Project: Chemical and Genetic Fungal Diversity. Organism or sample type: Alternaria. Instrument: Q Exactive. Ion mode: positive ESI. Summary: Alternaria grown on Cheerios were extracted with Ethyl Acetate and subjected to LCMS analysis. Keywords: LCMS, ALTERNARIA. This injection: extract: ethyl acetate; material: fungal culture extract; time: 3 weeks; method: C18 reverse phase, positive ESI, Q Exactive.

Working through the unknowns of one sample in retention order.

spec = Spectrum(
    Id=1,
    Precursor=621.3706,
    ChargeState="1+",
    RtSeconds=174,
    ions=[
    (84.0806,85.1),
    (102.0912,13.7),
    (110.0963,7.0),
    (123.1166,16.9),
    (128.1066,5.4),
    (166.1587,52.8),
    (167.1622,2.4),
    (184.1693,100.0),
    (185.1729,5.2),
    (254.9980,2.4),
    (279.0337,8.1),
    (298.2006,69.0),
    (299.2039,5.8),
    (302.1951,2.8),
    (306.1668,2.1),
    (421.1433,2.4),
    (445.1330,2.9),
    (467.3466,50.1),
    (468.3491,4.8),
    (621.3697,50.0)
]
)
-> Fragments with one fitting formula: 166.1587 C11H20N+, 128.1066 C7H14NO+, 123.1166 C9H15+, 110.0963 C7H12N+, 102.0912 C5H12NO+, 84.0806 C5H10N+. Often a marker: 84.0806 (lysine or pipecolate immonium); isomers are possible.

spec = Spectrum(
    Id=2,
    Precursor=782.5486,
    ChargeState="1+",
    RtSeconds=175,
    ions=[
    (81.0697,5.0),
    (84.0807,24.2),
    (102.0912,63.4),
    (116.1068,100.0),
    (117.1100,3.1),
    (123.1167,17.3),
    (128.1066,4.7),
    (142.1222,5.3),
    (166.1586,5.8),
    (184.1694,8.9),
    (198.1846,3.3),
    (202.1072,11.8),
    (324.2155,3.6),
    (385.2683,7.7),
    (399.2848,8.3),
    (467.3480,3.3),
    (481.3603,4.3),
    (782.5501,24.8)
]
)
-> Fragments with one fitting formula: 166.1586 C11H20N+, 142.1222 C8H16NO+, 123.1167 C9H15+, 116.1068 C6H14NO+, 102.0912 C5H12NO+, 84.0807 C5H10N+. Often a marker: 84.0807 (lysine or pipecolate immonium); isomers are possible.

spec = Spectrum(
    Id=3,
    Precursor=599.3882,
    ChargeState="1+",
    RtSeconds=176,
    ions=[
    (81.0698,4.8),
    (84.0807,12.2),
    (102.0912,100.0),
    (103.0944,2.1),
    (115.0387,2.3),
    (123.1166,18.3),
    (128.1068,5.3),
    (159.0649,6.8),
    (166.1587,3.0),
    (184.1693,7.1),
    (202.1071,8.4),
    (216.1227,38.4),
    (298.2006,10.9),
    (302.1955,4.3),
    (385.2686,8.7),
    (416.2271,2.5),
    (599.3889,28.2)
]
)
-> Tentative formulas, best first: C31H55N2O9+ (score 0.60, explains 95%). Under C31H55N2O9+: peaks explained: 385.2686 C20H37N2O5+, 302.1955 C15H28NO5+, 298.2006 C16H28NO4+, 216.1227 C10H18NO4+, 202.1071 C9H16NO4+, 184.1693 C11H22NO+, 159.0649 C7H11O4+, 128.1068 C7H14NO+, 123.1166 C9H15+, 102.0912 C5H12NO+, 84.0807 C5H10N+, 81.0698 C6H9+.

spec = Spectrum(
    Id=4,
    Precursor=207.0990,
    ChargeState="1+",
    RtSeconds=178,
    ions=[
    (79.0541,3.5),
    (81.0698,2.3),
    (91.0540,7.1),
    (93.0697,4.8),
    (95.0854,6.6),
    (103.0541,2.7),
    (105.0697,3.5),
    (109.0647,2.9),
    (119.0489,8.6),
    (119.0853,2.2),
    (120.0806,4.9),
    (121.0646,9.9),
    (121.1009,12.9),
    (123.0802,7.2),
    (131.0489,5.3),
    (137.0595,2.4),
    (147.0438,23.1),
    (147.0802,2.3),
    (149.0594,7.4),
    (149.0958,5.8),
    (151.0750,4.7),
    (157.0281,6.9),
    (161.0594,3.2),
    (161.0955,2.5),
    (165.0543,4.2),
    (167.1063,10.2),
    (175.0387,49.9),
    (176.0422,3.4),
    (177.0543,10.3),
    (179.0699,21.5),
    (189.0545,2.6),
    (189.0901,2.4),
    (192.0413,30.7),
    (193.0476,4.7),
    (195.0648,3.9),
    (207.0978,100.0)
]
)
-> Tentative composition C10H16NaO3+. This scan alone may not settle the call.

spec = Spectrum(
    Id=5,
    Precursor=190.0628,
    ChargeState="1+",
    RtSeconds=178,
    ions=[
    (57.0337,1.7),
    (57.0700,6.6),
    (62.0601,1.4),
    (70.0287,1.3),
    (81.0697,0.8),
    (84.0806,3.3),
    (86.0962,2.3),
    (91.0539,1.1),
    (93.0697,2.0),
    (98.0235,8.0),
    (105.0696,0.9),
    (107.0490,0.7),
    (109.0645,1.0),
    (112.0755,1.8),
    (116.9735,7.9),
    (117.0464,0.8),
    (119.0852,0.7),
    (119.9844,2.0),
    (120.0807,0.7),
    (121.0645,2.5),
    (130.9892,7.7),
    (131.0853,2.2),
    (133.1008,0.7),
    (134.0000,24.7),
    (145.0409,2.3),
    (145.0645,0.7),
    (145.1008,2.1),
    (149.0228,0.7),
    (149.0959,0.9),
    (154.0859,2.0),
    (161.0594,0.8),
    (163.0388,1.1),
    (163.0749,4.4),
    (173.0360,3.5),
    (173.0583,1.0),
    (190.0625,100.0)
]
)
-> Ion C8H13ClNO2+, likely [M+H]+ of C8H12ClNO2; structure open.
Peaks:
- m/z 57.0337 C3H5O+
- m/z 57.0700 C4H9+
- m/z 62.0601 C2H8NO+
- m/z 70.0287 C3H4NO+
- m/z 84.0806 C5H10N+
- m/z 86.0962 C5H12N+
- m/z 91.0539 C7H7+ loss of CH6ClNO2
- m/z 93.0697 C7H9+ loss of CH4ClNO2
- m/z 98.0235 C4H4NO2+ loss of C4H9Cl
- m/z 109.0645 C7H9O+ loss of CH4ClNO
- m/z 112.0755 C6H10NO+ loss of C2H3ClO
- m/z 116.9735 C4H2ClO2+ loss of C4H11N
- m/z 119.9844 C3H3ClNO2+ loss of C5H10
- m/z 121.0645 C8H9O+ loss of H4ClNO
- m/z 130.9892 C5H4ClO2+ loss of C3H9N
- m/z 134.0000 C4H5ClNO2+ loss of C4H8
- m/z 145.0409 C7H10ClO+ loss of CH3NO
- m/z 154.0859 C8H12NO2+ loss of HCl
- m/z 173.0360 C8H10ClO2+ loss of NH3
- m/z 190.0625 C8H13ClNO2+ precursor

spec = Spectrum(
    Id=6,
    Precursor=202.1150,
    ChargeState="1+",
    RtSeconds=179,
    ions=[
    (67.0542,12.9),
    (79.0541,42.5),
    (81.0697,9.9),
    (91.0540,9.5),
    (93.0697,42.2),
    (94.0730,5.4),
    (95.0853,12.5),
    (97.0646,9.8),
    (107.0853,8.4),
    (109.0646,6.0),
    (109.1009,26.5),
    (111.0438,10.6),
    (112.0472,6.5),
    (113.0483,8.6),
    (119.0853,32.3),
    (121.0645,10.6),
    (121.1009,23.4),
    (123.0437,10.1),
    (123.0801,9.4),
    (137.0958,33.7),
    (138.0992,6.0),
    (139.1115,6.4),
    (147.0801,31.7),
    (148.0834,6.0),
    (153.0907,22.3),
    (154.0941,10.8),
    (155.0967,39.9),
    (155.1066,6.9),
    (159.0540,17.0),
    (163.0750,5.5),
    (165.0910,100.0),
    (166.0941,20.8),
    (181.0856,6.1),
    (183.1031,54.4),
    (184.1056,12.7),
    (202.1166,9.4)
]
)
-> Ion C10H17O4+, likely [M+H]+ of C10H16O4; structure open. The selected precursor is its M+1 isotope peak.

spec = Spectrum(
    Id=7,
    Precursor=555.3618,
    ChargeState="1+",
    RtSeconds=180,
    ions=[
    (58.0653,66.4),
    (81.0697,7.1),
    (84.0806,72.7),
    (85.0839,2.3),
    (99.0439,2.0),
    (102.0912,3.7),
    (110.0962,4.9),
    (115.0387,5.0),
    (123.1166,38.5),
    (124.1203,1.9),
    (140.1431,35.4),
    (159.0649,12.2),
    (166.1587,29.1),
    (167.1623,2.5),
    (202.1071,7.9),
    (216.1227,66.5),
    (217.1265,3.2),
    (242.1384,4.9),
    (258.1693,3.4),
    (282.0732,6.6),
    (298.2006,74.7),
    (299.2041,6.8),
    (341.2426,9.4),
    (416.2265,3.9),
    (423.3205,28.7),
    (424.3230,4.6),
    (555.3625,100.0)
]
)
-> Ion C29H51N2O8+, likely [M+H]+ of C29H50N2O8; structure open.
Peaks:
- m/z 58.0653 C3H8N+
- m/z 81.0697 C6H9+
- m/z 84.0806 C5H10N+
- m/z 102.0912 C5H12NO+
- m/z 110.0962 C7H12N+
- m/z 115.0387 C5H7O3+
- m/z 123.1166 C9H15+
- m/z 140.1431 C9H18N+
- m/z 159.0649 C7H11O4+
- m/z 166.1587 C11H20N+
- m/z 202.1071 C9H16NO4+
- m/z 216.1227 C10H18NO4+
- m/z 242.1384 C12H20NO4+
- m/z 258.1693 C13H24NO4+
- m/z 298.2006 C16H28NO4+
- m/z 341.2426 C18H33N2O4+
- m/z 416.2265 C20H34NO8+
- m/z 423.3205 C24H43N2O4+
- m/z 555.3625 C29H51N2O8+ precursor

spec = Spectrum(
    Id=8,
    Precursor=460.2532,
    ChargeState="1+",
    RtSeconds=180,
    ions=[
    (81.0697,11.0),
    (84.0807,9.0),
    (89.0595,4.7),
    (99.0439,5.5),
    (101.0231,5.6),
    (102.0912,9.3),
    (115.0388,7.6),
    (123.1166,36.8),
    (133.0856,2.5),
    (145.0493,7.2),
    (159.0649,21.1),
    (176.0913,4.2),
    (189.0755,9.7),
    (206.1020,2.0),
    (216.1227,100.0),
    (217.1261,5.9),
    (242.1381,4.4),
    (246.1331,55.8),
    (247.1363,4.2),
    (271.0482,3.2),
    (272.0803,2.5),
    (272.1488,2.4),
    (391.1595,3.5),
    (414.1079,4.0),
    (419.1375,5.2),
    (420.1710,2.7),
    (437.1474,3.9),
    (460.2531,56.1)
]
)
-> Ion C22H38NO9+, likely [M+H]+ of C22H37NO9; structure open.
Possible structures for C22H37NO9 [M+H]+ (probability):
- COC(=O)CCC(=O)OC1CC(C)(C)N(CCOC(=O)CCC(=O)OCCO)C(C)(C)C1 (in silico), p=0.20
- not listed, p=0.80
Peaks:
- m/z 81.0697 C6H9+
- m/z 84.0807 C5H10N+
- m/z 89.0595 C4H9O2+
- m/z 99.0439 C5H7O2+
- m/z 101.0231 C4H5O3+
- m/z 102.0912 C5H12NO+
- m/z 115.0388 C5H7O3+
- m/z 123.1166 C9H15+
- m/z 145.0493 C6H9O4+
- m/z 159.0649 C7H11O4+
- m/z 176.0913 C7H14NO4+
- m/z 189.0755 C8H13O5+
- m/z 216.1227 C10H18NO4+
- m/z 242.1381 C12H20NO4+
- m/z 246.1331 C11H20NO5+
- m/z 460.2531 C22H38NO9+ precursor

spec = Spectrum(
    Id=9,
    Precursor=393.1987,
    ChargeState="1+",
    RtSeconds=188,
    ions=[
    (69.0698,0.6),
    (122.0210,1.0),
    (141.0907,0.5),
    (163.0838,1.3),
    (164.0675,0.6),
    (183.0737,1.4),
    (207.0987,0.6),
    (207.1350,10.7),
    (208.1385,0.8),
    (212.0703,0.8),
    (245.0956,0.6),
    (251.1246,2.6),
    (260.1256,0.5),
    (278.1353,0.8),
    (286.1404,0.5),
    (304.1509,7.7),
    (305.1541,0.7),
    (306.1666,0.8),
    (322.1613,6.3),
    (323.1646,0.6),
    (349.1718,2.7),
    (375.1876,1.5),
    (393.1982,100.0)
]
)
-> Tentative composition C18H30N2NaO6+.
Peaks:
- m/z 69.0698 C5H9+
- m/z 122.0210 C4H5NNaO2+
- m/z 141.0907 C8H13O2+
- m/z 163.0838 C7H12N2NaO+
- m/z 164.0675 C7H11NNaO2+
- m/z 183.0737 C6H12N2NaO3+
- m/z 207.0987 C10H16NaO3+
- m/z 207.1350 C11H20NaO2+
- m/z 212.0703 C13H10NO2+
- m/z 251.1246 C12H20NaO4+
- m/z 260.1256 C13H19NNaO3+
- m/z 278.1353 C13H21NNaO4+
- m/z 286.1404 C15H21NNaO3+
- m/z 304.1509 C15H23NNaO4+ loss of C3H7NO2
- m/z 306.1666 C15H25NNaO4+ loss of C3H5NO2
- m/z 322.1613 C15H25NNaO5+ loss of C3H5NO
- m/z 349.1718 C16H26N2NaO5+ loss of C2H4O
- m/z 375.1876 C18H28N2NaO5+ loss of H2O
- m/z 393.1982 C18H30N2NaO6+ precursor

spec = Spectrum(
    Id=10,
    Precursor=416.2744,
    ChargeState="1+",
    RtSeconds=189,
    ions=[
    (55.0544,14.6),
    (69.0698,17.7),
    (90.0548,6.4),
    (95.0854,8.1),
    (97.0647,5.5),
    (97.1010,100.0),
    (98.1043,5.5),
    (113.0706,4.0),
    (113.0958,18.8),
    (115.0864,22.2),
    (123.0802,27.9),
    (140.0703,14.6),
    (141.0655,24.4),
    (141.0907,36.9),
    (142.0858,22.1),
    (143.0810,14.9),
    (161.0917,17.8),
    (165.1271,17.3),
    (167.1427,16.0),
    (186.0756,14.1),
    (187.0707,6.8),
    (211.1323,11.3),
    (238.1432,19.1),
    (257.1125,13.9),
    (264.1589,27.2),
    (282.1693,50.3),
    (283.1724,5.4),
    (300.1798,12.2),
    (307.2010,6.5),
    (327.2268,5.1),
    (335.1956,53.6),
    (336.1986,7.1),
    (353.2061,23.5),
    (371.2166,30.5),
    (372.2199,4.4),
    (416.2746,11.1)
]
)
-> Losses from the precursor: C2H7N to 371.2166. Tentative formulas, best first: C20H38N3O6+ (score 0.53, explains 95%). If right, neutral C20H37N3O6, [M+H]+. Under C20H38N3O6+: main product ions: 371.2166 C18H31N2O6+, 353.2061 C18H29N2O5+, 335.1956 C18H27N2O4+, 327.2268 C17H31N2O4+, 307.2010 C17H27N2O3+, 300.1798 C15H26NO5+, 282.1693 C15H24NO4+, 257.1125 C11H17N2O5+, 238.1432 C13H20NO3+, 211.1323 C12H19O3+, 187.0707 C7H11N2O4+, 186.0756 C8H12NO4+, 167.1427 C11H19O+, 165.1271 C11H17O+, 161.0917 C6H13N2O3+, 143.0810 C6H11N2O2+, 142.0858 C7H12NO2+, 141.0907 C8H13O2+, 141.0655 C6H9N2O2+, 140.0703 C7H10NO2+, 123.0802 C8H11O+, 115.0864 C5H11N2O+, 113.0958 C7H13O+, 113.0706 C5H9N2O+, 97.1010 C7H13+, 97.0647 C6H9O+, 95.0854 C7H11+, 90.0548 C3H8NO2+, 69.0698 C5H9+, 55.0544 C4H7+.

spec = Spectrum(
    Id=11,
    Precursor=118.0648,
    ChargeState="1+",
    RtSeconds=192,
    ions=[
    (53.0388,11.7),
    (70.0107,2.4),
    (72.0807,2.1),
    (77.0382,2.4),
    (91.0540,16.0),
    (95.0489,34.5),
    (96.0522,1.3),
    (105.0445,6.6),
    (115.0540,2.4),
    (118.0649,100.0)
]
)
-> Tentative composition C8H8N+.

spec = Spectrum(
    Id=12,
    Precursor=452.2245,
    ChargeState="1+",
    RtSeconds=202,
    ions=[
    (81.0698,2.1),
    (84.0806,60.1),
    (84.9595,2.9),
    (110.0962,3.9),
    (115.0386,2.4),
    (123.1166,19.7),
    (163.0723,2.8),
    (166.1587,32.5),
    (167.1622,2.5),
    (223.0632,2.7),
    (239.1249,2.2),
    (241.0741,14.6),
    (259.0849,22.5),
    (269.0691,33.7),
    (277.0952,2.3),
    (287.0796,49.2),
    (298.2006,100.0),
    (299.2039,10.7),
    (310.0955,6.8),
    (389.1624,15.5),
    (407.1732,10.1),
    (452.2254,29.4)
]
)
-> Tentative composition C21H35NNaO8+. This ion alone may not settle the call.
Peaks:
- m/z 84.0806 C5H10N+
- m/z 123.1166 C9H15+
- m/z 166.1587 C11H20N+
- m/z 298.2006 C16H28NO4+
- m/z 452.2254 C21H35NNaO8+ precursor

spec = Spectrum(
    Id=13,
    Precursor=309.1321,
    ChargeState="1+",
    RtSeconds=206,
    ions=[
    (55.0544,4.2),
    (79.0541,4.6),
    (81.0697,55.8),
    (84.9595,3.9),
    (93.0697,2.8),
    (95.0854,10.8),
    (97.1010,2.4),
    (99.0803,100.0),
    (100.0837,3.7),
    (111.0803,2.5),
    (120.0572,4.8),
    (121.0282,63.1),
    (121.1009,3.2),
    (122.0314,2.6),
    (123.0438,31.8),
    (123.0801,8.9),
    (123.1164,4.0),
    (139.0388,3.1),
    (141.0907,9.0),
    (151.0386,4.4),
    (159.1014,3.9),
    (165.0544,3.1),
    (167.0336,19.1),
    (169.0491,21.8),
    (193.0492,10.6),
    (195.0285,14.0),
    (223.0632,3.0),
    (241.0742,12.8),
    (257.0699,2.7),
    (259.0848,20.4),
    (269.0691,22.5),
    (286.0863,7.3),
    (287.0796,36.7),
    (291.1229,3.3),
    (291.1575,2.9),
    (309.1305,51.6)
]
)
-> Tentative formulas, best first: C16H21O6+ (score 0.82, explains 75%). If right, neutral C16H20O6, [M+H]+. Under C16H21O6+: peaks explained: 195.0285 C9H7O5+, 193.0492 C10H9O4+, 169.0491 C8H9O4+, 167.0336 C8H7O4+, 151.0386 C8H7O3+, 141.0907 C8H13O2+, 123.1164 C9H15+, 123.0801 C8H11O+, 123.0438 C7H7O2+, 121.0282 C7H5O2+, 99.0803 C6H11O+, 95.0854 C7H11+, 81.0697 C6H9+, 79.0541 C6H7+, 55.0544 C4H7+.

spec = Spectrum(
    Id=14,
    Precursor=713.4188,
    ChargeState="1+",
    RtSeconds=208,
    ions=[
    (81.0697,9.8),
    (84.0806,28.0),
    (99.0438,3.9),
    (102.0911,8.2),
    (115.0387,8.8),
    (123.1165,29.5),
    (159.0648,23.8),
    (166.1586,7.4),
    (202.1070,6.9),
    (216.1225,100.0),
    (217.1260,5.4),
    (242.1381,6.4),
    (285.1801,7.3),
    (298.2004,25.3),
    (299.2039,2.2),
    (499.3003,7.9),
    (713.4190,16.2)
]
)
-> Tentative composition C36H61N2O12+.
Peaks:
- m/z 81.0697 C6H9+
- m/z 84.0806 C5H10N+
- m/z 102.0911 C5H12NO+
- m/z 115.0387 C5H7O3+
- m/z 123.1165 C9H15+
- m/z 159.0648 C7H11O4+
- m/z 166.1586 C11H20N+
- m/z 202.1070 C9H16NO4+
- m/z 216.1225 C10H18NO4+
- m/z 242.1381 C12H20NO4+
- m/z 285.1801 C14H25N2O4+
- m/z 298.2004 C16H28NO4+
- m/z 499.3003 C25H43N2O8+
- m/z 713.4190 C36H61N2O12+ precursor

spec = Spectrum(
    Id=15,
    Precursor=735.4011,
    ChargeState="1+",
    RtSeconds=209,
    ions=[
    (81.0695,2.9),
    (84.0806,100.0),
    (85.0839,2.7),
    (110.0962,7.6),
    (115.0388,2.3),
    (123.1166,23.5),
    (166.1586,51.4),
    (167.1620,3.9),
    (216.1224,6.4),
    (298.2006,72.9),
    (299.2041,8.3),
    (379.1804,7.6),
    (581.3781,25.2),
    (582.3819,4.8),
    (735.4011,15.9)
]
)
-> Fragments with one fitting formula: 166.1586 C11H20N+, 123.1166 C9H15+, 110.0962 C7H12N+, 84.0806 C5H10N+. Often a marker: 84.0806 (lysine or pipecolate immonium); isomers are possible.

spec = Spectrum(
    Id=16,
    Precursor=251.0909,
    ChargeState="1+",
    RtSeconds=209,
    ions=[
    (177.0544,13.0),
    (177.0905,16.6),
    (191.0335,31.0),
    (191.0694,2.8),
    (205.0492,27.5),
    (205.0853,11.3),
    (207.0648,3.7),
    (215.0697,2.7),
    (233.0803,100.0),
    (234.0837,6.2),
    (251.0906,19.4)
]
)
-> Tentatively COc1cc(O)c2c(=O)oc(CC(C)O)cc2c1 or a related isomer (C13H14O5, [M+H]+). Likely class: Isocoumarins and derivatives.
Possible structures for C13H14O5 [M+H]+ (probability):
- Citrinin, CC1=C2C(=COC(C)C2C)C(=O)C(C(=O)O)=C1O, p=0.29
- COc1cc(O)c2c(=O)oc(CC(C)O)cc2c1, p=0.22
- not listed, p=0.49
Peaks:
- m/z 177.0544 C10H9O3+ loss of C3H6O2
- m/z 177.0905 C11H13O2+ loss of C2H2O3
- m/z 191.0335 C10H7O4+ loss of C3H8O
- m/z 205.0492 C11H9O4+ loss of C2H6O
- m/z 205.0853 C12H13O3+ loss of CH2O2
- m/z 233.0803 C13H13O4+ loss of H2O
- m/z 251.0906 C13H15O5+ precursor
